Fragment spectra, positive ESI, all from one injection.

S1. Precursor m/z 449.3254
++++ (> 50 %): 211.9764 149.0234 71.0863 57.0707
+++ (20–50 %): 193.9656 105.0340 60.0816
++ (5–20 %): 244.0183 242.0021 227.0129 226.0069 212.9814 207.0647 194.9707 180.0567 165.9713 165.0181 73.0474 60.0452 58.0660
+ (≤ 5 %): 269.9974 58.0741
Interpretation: Fragments with one fitting formula: 71.0863 C5H11+, 60.0452 C2H6NO+. No confident formula. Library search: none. RT 38.3 min.

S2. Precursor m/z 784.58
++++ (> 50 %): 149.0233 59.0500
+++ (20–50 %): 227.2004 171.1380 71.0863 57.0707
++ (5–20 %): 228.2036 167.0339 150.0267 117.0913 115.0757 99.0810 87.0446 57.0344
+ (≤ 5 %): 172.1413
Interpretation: Fragments with one fitting formula: 117.0913 C6H13O2+, 115.0757 C6H11O2+, 99.0810 C6H11O+, 87.0446 C4H7O2+, 71.0863 C5H11+, 59.0500 C3H7O+. No confident formula. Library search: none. RT 38.2 min.

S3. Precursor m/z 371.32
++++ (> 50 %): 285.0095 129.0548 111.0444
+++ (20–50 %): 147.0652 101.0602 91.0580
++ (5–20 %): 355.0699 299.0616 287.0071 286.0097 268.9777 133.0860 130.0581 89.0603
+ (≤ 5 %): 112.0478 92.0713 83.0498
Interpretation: Fragments with one fitting formula: 129.0548 C6H9O3+, 111.0444 C6H7O2+, 101.0602 C5H9O2+, 89.0603 C4H9O2+. No confident formula. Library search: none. RT 38.2 min.

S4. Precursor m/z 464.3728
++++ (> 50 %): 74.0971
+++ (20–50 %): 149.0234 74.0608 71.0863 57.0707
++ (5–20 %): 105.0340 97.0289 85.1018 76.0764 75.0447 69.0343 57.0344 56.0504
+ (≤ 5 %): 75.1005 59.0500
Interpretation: Fragments with one fitting formula: 97.0289 C5H5O2+, 85.1018 C6H13+, 76.0764 C3H10NO+, 75.0447 C3H7O2+, 74.0971 C4H12N+, 74.0608 C3H8NO+, 71.0863 C5H11+, 69.0343 C4H5O+. No confident formula. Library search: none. RT 38.3 min.

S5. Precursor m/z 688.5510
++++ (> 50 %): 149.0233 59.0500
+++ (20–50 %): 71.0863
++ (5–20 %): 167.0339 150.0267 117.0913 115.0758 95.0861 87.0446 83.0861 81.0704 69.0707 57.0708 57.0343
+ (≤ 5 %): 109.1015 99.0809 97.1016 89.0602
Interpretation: Fragments with one fitting formula: 117.0913 C6H13O2+, 115.0758 C6H11O2+, 95.0861 C7H11+, 87.0446 C4H7O2+, 83.0861 C6H11+, 81.0704 C6H9+, 71.0863 C5H11+, 69.0707 C5H9+, 59.0500 C3H7O+. No confident formula. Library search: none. RT 38.3 min.

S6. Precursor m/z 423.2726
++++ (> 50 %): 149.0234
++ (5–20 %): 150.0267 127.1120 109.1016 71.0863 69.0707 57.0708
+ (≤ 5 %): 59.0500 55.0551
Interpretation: Fragments with one fitting formula: 127.1120 C8H15O+, 109.1016 C8H13+, 71.0863 C5H11+, 69.0707 C5H9+. No confident formula. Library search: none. RT 38.3 min.

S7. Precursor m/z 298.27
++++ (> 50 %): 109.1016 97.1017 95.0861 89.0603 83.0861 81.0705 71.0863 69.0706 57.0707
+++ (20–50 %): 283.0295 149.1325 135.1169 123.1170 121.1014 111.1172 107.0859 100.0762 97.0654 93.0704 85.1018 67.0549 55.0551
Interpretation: Fragments with one fitting formula: 97.1017 C7H13+, 97.0654 C6H9O+, 95.0861 C7H11+, 93.0704 C7H9+, 89.0603 C4H9O2+, 85.1018 C6H13+, 83.0861 C6H11+, 81.0705 C6H9+, 71.0863 C5H11+, 69.0706 C5H9+, 67.0549 C5H7+. No confident formula. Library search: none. RT 38.2 min.

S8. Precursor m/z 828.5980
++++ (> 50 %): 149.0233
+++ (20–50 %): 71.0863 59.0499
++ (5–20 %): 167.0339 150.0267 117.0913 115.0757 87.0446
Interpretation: Fragments with one fitting formula: 117.0913 C6H13O2+, 115.0757 C6H11O2+, 87.0446 C4H7O2+, 71.0863 C5H11+, 59.0499 C3H7O+. No confident formula. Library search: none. RT 38.2 min.

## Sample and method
Organism or sample type: Theonella swinhoei
MS platform: Q Exactive
Study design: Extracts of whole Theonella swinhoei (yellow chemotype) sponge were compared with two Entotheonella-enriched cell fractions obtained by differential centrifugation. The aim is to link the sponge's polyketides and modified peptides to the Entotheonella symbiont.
Material: whole sponge
Strain: yellow chemotype
Project: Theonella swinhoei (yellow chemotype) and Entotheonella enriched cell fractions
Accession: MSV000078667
